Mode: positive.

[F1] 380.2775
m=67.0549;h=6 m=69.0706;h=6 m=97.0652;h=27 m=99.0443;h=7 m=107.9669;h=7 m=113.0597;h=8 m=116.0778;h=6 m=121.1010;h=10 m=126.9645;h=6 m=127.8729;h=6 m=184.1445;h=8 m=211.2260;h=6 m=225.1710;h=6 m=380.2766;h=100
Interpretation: Fragments with one fitting formula: 121.1010 C9H13+, 113.0597 C6H9O2+, 99.0443 C5H7O2+, 97.0652 C6H9O+. Observed at 3.9 min.

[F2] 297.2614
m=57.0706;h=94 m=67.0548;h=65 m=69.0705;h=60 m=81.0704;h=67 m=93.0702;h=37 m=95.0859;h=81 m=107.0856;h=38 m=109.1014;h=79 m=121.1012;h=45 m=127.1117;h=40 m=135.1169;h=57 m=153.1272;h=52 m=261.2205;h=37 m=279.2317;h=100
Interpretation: Composition C18H34NO2+; not identified further. The selected precursor is its M+1 isotope peak. Estimated probability 0.96. Observed at 4.4 min.

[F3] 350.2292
m=81.0190;h=46[CH5O4+] m=90.9771;h=19 m=94.0267;h=100[C3H5NNaO+] m=108.0422;h=44[C4H7NNaO+] m=123.0054;h=9[C4H4NaO3+] m=151.0965;h=33[C6H15O4+ (loss of C12H18NNa)] m=152.0680;h=19[C6H11NNaO2+ (loss of C12H22O2)] m=164.1049;h=9[C8H15NNaO+ (loss of C10H18O3)] m=166.0834;h=18[C7H13NNaO2+ (loss of C11H20O2)] m=180.9862;h=8 m=192.0989;h=11[C9H15NNaO2+ (loss of C9H18O2)] m=222.1098;h=28[C10H17NNaO3+ (loss of C8H16O)] m=332.2191;h=9[C18H31NNaO3+ (loss of H2O)] m=350.2288;h=33[C18H33NNaO4+ (precursor)]
Interpretation: Likely formula C18H33NO4 ([M+Na]+, ion C18H33NNaO4+). Estimated probability 0.79. Observed at 4.9 min.

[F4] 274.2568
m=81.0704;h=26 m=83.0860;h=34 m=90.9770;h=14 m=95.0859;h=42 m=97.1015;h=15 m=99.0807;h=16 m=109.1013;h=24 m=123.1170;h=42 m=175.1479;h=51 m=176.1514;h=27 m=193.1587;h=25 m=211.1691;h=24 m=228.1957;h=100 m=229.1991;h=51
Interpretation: Losses from the precursor: C2H7N to 229.1991. Observed at 4.1 min.

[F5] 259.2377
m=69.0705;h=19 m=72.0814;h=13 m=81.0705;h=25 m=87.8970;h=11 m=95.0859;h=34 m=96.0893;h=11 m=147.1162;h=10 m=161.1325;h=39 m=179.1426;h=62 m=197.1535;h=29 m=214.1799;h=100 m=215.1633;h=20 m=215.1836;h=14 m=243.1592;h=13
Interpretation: Ion formula probably C14H31N2O2+. Observed at 3.7 min.

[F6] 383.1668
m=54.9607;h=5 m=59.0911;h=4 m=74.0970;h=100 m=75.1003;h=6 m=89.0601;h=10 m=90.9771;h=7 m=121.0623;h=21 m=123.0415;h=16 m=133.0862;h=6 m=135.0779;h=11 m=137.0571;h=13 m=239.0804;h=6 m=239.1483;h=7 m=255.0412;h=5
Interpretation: Fragments with one fitting formula: 133.0862 C6H13O3+, 89.0601 C4H9O2+, 74.0970 C4H12N+. Observed at 4.9 min.

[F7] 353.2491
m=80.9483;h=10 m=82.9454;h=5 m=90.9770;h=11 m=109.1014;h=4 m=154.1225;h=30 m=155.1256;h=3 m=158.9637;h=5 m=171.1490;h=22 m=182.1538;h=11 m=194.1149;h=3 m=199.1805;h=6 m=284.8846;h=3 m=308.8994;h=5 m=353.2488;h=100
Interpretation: Fragments with one fitting formula: 109.1014 C8H13+. Observed at 3.7 min.

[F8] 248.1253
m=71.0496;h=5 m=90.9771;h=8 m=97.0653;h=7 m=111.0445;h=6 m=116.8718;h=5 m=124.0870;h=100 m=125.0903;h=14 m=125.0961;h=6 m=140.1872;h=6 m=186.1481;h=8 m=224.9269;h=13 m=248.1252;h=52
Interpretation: Fragments with one fitting formula: 125.0961 C8H13O+, 124.0870 C6H10N3+, 111.0445 C6H7O2+, 97.0653 C6H9O+, 71.0496 C4H7O+. Observed at 3.0 min.

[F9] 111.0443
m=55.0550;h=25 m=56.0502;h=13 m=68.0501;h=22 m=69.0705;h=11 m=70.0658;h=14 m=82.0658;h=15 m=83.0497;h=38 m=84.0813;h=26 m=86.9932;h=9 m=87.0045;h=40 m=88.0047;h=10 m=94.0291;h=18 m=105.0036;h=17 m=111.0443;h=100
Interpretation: Losses from the precursor: CO to 83.0497. Fragments with one fitting formula: 83.0497 C5H7O+. Observed at 0.1 min.

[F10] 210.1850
m=56.0503;h=9[C3H6N+ (loss of C10H18O)] m=67.0549;h=12[C5H7+ (loss of C8H17NO)] m=80.9484;h=29 m=81.0704;h=28[C6H9+ (loss of C7H15NO)] m=95.0859;h=22[C7H11+ (loss of C6H13NO)] m=105.0338;h=15 m=107.0858;h=12[C8H11+ (loss of C5H13NO)] m=109.1015;h=12[C8H13+ (loss of C5H11NO)] m=133.1011;h=11[C10H13+ (loss of C3H11NO)] m=146.0297;h=32 m=149.0598;h=18 m=149.1325;h=12[C11H17+ (loss of C2H7NO)] m=194.1150;h=10 m=210.1850;h=100[C13H24NO+ (precursor)]
Interpretation: Ion formula probably C13H24NO+. Estimated probability 0.84. Observed at 3.9 min.

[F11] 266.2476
m=57.0706;h=47[C4H9+] m=67.0549;h=51[C5H7+ (loss of C12H25NO)] m=69.0705;h=45[C5H9+ (loss of C12H23NO)] m=71.0861;h=48[C5H11+ (loss of C12H21NO)] m=81.0704;h=91[C6H9+ (loss of C11H23NO)] m=83.0860;h=64[C6H11+ (loss of C11H21NO)] m=95.0859;h=100[C7H11+ (loss of C10H21NO)] m=97.1015;h=42[C7H13+ (loss of C10H19NO)] m=109.1014;h=71[C8H13+ (loss of C9H19NO)] m=121.1014;h=33[C9H13+ (loss of C8H19NO)] m=123.1169;h=42[C9H15+ (loss of C8H17NO)] m=135.1167;h=33[C10H15+ (loss of C7H17NO)] m=141.1272;h=40[C9H17O+ (loss of C8H15N)] m=251.2000;h=37
Interpretation: A weak lead: FA 17:1;O amide, C17H33NO2, [M+H-H2O]+. Estimated probability 0.55. Observed at 4.9 min.

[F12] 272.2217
m=57.0706;h=9[C4H9+] m=69.0705;h=10[C5H9+] m=90.9770;h=20 m=95.0860;h=13[C7H11+ (loss of C8H19NO3)] m=100.0760;h=18[C5H10NO+ (loss of C10H20O2)] m=109.1014;h=13[C8H13+ (loss of C7H17NO3)] m=121.1012;h=8[C9H13+ (loss of C6H17NO3)] m=135.1167;h=13[C10H15+ (loss of C5H15NO3)] m=208.2061;h=14[C14H26N+ (loss of CH2O2 + H2O)] m=236.2004;h=9[C15H26NO+ (loss of 2 H2O)] m=254.2111;h=92[C15H28NO2+ (loss of H2O)] m=254.2474;h=100 m=255.2147;h=18 m=255.2508;h=23
Interpretation: Likely formula C15H29NO3 ([M+H]+, ion C15H30NO3+). Estimated probability 0.79. Observed at 4.3 min.

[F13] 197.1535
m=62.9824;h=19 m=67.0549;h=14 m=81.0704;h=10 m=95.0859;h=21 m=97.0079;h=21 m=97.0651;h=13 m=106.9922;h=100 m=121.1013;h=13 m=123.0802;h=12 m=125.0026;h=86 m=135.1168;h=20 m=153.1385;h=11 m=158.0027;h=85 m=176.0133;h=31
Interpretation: Composition C12H21O2+; not identified further. Some main peaks are unassigned, so the spectrum may be mixed. Observed at 3.8 min.

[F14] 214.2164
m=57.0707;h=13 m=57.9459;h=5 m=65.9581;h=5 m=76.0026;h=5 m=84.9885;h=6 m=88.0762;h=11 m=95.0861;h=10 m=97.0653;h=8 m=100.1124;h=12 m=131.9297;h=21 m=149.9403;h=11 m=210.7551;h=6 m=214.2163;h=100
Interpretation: Likely formula C13H27NO ([M+H]+, ion C13H28NO+). Observed at 5.5 min.

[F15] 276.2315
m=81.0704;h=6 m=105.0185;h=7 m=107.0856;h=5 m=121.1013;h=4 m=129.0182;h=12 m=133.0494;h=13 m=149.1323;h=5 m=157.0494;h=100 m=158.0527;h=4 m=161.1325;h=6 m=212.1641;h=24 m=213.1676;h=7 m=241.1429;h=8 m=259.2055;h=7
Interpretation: Composition C18H30NO+; not identified further. Another ion of the same compound would help confirm this. Some main peaks are unassigned, so the spectrum may be mixed. Observed at 3.5 min.

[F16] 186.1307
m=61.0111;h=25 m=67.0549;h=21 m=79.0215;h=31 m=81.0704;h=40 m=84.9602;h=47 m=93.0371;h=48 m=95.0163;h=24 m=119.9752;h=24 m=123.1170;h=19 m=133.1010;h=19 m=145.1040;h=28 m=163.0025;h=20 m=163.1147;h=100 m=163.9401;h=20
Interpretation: Fragments with one fitting formula: 123.1170 C9H15+, 81.0704 C6H9+. Observed at 3.6 min.

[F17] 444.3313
m=57.0706;h=58[C4H9+ from *C(C)(C)C] m=89.0602;h=100 m=90.9771;h=7 m=121.0649;h=67[C8H9O+] m=122.0681;h=8 m=133.0858;h=55 m=165.0908;h=51[C10H13O2+] m=166.0941;h=10 m=209.1172;h=22[C12H17O3+] m=233.1898;h=19[C16H25O+ from *CCOc1ccc(C(C)(C)CC(C)(C)C)cc1] m=277.2159;h=14 m=315.1797;h=90[C16H27O6+ from *c1ccc(OCCOCCOCCOCCOCCO)cc1] m=316.1833;h=18 m=427.3054;h=17[C24H43O6+ (loss of NH3)]
Interpretation: Likely CC(C)(C)CC(C)(C)c1ccc(OCCOCCOCCOCCOCCO)cc1 (C24H42O6, [M+NH4]+). Estimated probability 0.76. Observed at 5.5 min.
Chance of each structure for C24H42O6 [M+NH4]+: CC(C)(C)CC(C)(C)c1ccc(OCCOCCOCCOCCOCCO)cc1: 0.76 | other: 0.24

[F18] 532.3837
m=57.0706;h=47[C4H9+ from *C(C)(C)C] m=87.0445;h=11[C4H7O2+] m=89.0601;h=100 m=91.8885;h=7 m=121.0648;h=42[C8H9O+] m=122.0683;h=6 m=133.0858;h=59 m=147.0804;h=11[C10H11O+] m=165.0907;h=21[C10H13O2+] m=177.1121;h=9 m=209.1173;h=10[C12H17O3+] m=233.1893;h=19 m=277.2152;h=27 m=403.2325;h=11[C20H35O8+ from *c1ccc(OCCOCCOCCOCCOCCOCCOCCO)cc1]
Interpretation: Likely CC(C)(C)CC(C)(C)c1ccc(OCCOCCOCCOCCOCCOCCOCCO)cc1 (C28H50O8, [M+NH4]+). Estimated probability 0.77. Observed at 5.5 min.
Chance of each structure for C28H50O8 [M+NH4]+: CC(C)(C)CC(C)(C)c1ccc(OCCOCCOCCOCCOCCOCCOCCO)cc1: 0.77 | other: 0.23

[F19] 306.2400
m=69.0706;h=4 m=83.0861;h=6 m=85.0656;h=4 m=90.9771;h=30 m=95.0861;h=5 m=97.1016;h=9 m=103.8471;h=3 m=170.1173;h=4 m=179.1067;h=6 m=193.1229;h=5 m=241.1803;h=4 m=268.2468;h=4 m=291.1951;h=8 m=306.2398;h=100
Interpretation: Ion formula probably C17H33NNaO2+. Another ion of the same compound would help confirm this. Observed at 4.9 min.

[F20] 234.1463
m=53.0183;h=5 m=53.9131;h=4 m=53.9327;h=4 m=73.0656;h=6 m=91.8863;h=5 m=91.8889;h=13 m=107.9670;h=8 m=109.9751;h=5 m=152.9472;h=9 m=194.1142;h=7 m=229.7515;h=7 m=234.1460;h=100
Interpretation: Composition C12H21NNaO2+; not identified further. Another ion of the same compound would help confirm this. Observed at 5.3 min.

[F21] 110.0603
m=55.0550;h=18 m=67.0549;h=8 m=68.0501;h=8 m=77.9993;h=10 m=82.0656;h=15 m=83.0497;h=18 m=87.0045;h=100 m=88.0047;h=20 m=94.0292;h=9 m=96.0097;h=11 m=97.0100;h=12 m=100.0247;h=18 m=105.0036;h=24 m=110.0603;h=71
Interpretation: Composition C6H8NO+; not identified further. May be an in-source fragment. Some main peaks are unassigned, so the spectrum may be mixed. Observed at 0.4 min.

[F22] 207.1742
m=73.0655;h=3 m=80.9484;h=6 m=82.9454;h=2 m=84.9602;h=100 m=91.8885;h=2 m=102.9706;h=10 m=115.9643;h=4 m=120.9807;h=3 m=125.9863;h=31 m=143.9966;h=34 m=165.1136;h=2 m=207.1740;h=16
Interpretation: Composition C14H23O+; not identified further. A better scan would help confirm this. Some main peaks are unassigned, so the spectrum may be mixed. Observed at 5.5 min.

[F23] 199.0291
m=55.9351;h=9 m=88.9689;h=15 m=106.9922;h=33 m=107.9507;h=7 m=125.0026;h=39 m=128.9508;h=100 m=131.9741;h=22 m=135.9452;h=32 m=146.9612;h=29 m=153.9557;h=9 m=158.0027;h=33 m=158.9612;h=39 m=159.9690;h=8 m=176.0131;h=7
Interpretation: Reads as inorganic or metal-containing ion. A better scan would help confirm this. Estimated probability 0.78. Observed at 2.7 min.

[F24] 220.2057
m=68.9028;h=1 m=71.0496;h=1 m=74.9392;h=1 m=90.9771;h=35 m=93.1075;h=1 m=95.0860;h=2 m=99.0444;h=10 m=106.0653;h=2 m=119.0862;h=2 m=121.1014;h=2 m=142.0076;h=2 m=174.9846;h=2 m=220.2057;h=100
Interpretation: Ion formula probably C15H26N+. Observed at 4.0 min.

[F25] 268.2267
m=55.0550;h=18[C4H7+] m=69.0705;h=24[C5H9+ (loss of C11H21NO2)] m=80.9483;h=21 m=81.0704;h=31[C6H9+ (loss of C10H21NO2)] m=95.0858;h=28[C7H11+ (loss of C9H19NO2)] m=107.0858;h=22[C8H11+ (loss of C8H19NO2)] m=109.1014;h=32[C8H13+ (loss of C8H17NO2)] m=121.1014;h=22[C9H13+ (loss of C7H17NO2)] m=125.0961;h=55[C8H13O+ (loss of C8H17NO)] m=135.1166;h=26[C10H15+ (loss of C6H15NO2)] m=233.1898;h=23[C16H25O+ (loss of H2O + NH3)] m=250.1772;h=100 m=251.2001;h=78[C16H27O2+ (loss of NH3)] m=268.2269;h=25[C16H30NO2+ (precursor)]
Interpretation: Composition C16H30NO2+; not identified further. Estimated probability 0.96. Observed at 4.1 min.

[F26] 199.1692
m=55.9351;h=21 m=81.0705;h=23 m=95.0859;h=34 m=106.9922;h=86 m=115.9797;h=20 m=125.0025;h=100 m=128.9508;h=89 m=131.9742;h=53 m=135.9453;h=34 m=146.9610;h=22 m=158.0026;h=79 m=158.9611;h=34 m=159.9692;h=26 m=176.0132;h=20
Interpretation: Likely formula C12H22O2 ([M+H]+, ion C12H23O2+). Some main peaks are unassigned, so the spectrum may be mixed. Observed at 4.3 min.

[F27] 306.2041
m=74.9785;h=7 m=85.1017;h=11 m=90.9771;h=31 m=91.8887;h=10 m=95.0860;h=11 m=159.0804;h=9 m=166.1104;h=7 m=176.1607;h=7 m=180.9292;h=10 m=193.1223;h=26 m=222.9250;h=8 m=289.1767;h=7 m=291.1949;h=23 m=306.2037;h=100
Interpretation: Ion formula probably C16H29NNaO3+. Another ion of the same compound would help confirm this. Observed at 3.8 min.

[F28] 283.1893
m=57.0706;h=18[C4H9+] m=67.0549;h=11[C5H7+] m=69.0705;h=25[C5H9+] m=71.0861;h=13[C5H11+] m=80.9483;h=64 m=83.0860;h=12[C6H11+] m=90.9771;h=20 m=91.8875;h=14 m=95.0857;h=11[C7H11+ (loss of C9H16O4)] m=109.1015;h=10[C8H13+ (loss of C8H14O4)] m=121.0650;h=30[C8H9O+ (loss of C8H18O3)] m=135.1171;h=10[C10H15+ (loss of C6H12O4)] m=149.0960;h=100[C10H13O+ (loss of C6H14O3)] m=150.0994;h=12
Interpretation: Likely formula C16H26O4 ([M+H]+, ion C16H27O4+). A better scan would help confirm this. Estimated probability 0.73. Observed at 4.6 min.

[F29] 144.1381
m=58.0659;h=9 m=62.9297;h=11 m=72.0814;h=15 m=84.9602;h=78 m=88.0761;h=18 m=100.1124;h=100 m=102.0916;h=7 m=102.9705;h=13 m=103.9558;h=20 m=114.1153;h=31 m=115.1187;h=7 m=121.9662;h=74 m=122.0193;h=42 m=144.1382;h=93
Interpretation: Likely formula C8H17NO ([M+H]+, ion C8H18NO+). Some main peaks are unassigned, so the spectrum may be mixed. Observed at 3.6 min.

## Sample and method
MS platform: Q Exactive
Study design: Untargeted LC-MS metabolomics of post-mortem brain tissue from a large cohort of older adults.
Run type: blank
Project: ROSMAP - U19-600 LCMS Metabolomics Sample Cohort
Keywords: brain
